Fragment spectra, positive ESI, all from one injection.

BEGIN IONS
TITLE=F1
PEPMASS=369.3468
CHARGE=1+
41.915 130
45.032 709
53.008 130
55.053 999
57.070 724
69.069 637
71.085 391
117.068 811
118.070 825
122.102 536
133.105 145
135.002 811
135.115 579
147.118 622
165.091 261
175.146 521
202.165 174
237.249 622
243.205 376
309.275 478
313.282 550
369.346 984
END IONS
Losses from the precursor: C4H8 to 313.282. Low-mass fragments fit 71.085 C5H11+, 69.069 C5H9+, 57.070 C4H9+, 55.053 C4H7+, 45.032 C2H5O+. Elutes at 1047 s. Collision energy 20.

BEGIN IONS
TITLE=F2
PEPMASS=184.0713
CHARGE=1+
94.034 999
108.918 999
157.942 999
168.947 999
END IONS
Best ion formula, uncertain: C7H10N3O3+. This scan alone may not settle the call. Much of the strong signal is not assigned to this ion. Elutes at 1047 s. Collision energy 20.

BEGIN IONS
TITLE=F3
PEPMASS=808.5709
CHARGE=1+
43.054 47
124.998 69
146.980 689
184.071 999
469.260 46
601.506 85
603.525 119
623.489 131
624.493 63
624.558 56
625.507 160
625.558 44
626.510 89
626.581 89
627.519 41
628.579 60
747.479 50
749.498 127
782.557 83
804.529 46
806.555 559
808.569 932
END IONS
Best ion formula, uncertain: C44H84NNaO8P+. Another ion of the same compound would help confirm this. Estimated probability 0.60. Elutes at 1048 s. Collision energy 20.
Annotated peaks: m/z 808.569 C44H84NNaO8P+ (precursor); m/z 749.498 C41H75NaO8P+ (loss of C3H9N); m/z 146.980 C2H5NaO4P+; m/z 43.054 C3H7+

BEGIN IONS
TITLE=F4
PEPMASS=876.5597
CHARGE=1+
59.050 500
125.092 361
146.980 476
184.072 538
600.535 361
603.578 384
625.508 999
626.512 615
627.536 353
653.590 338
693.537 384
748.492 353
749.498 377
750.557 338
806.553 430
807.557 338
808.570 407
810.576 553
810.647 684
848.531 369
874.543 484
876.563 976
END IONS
Losses from the precursor: C2H4 to 848.531. Low-mass fragments fit 59.050 C3H7O+. Elutes at 1047 s. Collision energy 20.

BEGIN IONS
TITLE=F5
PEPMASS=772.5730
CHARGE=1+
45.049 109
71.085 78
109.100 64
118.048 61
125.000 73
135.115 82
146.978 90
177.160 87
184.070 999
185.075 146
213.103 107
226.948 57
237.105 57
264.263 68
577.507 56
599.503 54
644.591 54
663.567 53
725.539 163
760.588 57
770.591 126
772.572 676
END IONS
Best ion formula, uncertain: C43H83NO8P+. Estimated probability 0.58. Elutes at 1048 s. Collision energy 20.
Annotated peaks: m/z 772.572 C43H83NO8P+ (precursor); m/z 725.539 C42H78O7P+ (loss of CH5NO); m/z 135.115 C10H15+; m/z 125.000 C2H6O4P+; m/z 118.048 C4H8NO3+; m/z 109.100 C8H13+; m/z 71.085 C5H11+

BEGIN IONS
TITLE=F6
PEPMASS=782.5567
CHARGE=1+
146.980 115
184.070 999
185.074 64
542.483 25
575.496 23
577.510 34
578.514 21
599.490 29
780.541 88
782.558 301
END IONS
Best ion formula, uncertain: C42H82NNaO8P+. Another ion of the same compound would help confirm this. Estimated probability 0.81. Elutes at 1047 s. Collision energy 20.
Annotated peaks: m/z 782.558 C42H82NNaO8P+ (precursor); m/z 146.980 C2H5NaO4P+

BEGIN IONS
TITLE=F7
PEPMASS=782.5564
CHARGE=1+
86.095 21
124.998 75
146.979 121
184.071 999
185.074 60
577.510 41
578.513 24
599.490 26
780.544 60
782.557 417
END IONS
Best ion formula, uncertain: C44H81NO8P+. Likely class: Glycerophospholipids. Estimated probability 0.70. Elutes at 1047 s. Collision energy 20.
Annotated peaks: m/z 782.557 C44H81NO8P+ (precursor); m/z 184.071 C5H15NO4P+; m/z 124.998 C2H6O4P+

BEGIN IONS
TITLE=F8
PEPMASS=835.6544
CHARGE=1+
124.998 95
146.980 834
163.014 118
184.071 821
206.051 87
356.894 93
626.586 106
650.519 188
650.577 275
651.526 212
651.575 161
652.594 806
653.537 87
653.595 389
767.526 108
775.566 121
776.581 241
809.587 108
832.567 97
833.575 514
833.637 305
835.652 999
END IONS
Best ion formula, uncertain: C47H93N2NaO6P+. This scan alone may not settle the call. Estimated probability 0.86. Elutes at 1047 s. Collision energy 20.
Annotated peaks: m/z 776.581 C44H84NNaO6P+ (loss of C3H9N)

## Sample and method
Source: Homo sapiens
Mass spectrometer: Bruker TIMS tof MS
Extract: FASP filtrate
Material: urine
Sample metadata: chromatography: Reversed phase; Bruker Intensity Solo 1.8 C18-2 (2.1 × 100 mm 1.8 μm 90 Å); factor: Metabolite peak Area; sample source: Urine
Data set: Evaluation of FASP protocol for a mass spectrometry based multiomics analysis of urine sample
